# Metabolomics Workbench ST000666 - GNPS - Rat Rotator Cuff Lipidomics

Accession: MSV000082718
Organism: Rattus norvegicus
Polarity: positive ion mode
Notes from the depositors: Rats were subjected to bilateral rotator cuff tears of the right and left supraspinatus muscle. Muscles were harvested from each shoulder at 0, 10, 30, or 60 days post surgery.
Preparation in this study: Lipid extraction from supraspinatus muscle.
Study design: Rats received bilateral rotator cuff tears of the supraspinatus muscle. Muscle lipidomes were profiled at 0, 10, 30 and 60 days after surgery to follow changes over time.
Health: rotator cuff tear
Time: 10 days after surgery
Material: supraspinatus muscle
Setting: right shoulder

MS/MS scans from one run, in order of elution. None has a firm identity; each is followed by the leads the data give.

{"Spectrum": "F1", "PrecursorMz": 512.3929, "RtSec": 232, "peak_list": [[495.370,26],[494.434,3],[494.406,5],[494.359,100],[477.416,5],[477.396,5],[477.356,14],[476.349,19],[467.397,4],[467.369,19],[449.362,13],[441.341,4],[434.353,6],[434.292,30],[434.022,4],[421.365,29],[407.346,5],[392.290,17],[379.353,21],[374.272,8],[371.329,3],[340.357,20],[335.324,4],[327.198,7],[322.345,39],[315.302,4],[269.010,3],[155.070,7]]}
Composition C29H54NO6+; not identified further. A better scan would help confirm this.
Peaks:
- 155.070 = C8H11O3+
- 322.345 = C22H44N+ (loss of C7H10O6)
- 340.357 = C22H46NO+ (loss of C7H8O5)
- 449.362 = C28H49O4+ (loss of CH5NO2)
- 476.349 = C29H48O5+•
- 477.356 = C29H49O5+ (loss of H2O + NH3)
- 494.359 = C29H50O6+•
- 495.370 = C29H51O6+ (loss of NH3)

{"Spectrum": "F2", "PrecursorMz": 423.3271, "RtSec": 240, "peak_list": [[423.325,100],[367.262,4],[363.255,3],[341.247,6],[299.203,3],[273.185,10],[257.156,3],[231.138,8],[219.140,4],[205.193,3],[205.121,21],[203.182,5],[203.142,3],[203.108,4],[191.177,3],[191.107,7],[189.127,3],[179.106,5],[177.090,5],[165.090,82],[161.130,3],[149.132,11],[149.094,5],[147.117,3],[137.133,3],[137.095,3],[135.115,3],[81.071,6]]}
Tentative composition C29H43O2+.

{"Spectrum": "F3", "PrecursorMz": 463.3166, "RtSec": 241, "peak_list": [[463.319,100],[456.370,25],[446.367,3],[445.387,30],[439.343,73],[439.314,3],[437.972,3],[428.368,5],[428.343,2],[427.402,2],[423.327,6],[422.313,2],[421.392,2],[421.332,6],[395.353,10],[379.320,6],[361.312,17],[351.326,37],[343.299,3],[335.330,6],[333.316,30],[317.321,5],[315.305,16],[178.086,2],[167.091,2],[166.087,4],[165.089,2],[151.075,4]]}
Tentative composition C29H44NaO3+. This ion alone may not settle the call.

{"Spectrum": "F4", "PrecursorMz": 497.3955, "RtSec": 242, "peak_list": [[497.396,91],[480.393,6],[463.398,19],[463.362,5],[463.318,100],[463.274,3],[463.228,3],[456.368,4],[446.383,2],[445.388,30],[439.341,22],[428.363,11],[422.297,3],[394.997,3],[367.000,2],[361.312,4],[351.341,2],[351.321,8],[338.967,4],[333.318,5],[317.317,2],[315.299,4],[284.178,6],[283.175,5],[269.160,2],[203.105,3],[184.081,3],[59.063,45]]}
Tentative composition C28H53N2O5+. This ion alone may not settle the call. Much of the strong signal is not assigned to this ion.

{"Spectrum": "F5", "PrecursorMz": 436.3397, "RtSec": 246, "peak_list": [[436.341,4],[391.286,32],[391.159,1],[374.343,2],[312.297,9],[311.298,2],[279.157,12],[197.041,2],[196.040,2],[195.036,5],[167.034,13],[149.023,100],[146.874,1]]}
C26H46NO4+; most likely C26H42O4 as [M+NH4]+. No structure assigned. A better scan would help confirm this.
Peaks:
- 149.023 = C8H5O3+
- 167.034 = C8H7O4+
- 391.286 = C24H39O4+ (loss of C2H7N)
- 436.341 = C26H46NO4+ (precursor)

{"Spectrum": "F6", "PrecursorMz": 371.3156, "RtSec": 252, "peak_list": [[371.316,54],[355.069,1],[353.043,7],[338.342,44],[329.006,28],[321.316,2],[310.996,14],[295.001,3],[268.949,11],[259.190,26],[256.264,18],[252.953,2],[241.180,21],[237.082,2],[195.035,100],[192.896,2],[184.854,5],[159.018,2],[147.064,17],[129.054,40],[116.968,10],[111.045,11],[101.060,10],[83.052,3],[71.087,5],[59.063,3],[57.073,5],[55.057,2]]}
Composition C22H43O4+; not identified further. A better scan would help confirm this.

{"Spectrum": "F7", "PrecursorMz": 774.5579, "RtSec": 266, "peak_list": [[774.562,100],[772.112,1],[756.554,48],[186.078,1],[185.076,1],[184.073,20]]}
Probably PC 34:2;O, C42H80NO9P, as [M+H]+.
Peaks:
- 184.073 = C5H15NO4P+
- 756.554 = C42H79NO8P+ (loss of H2O)
- 774.562 = C42H81NO9P+ (precursor)

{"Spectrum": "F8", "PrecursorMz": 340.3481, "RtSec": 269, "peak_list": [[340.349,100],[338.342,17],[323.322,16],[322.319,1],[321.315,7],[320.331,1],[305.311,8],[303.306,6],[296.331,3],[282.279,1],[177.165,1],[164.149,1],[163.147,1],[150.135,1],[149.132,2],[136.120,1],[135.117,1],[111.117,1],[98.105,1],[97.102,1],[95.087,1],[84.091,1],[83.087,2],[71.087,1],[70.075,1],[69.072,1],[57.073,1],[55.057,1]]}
Probably FA 22:1 amide, C22H43NO, as [M+H]+. The selected precursor is its M+2 isotope peak.
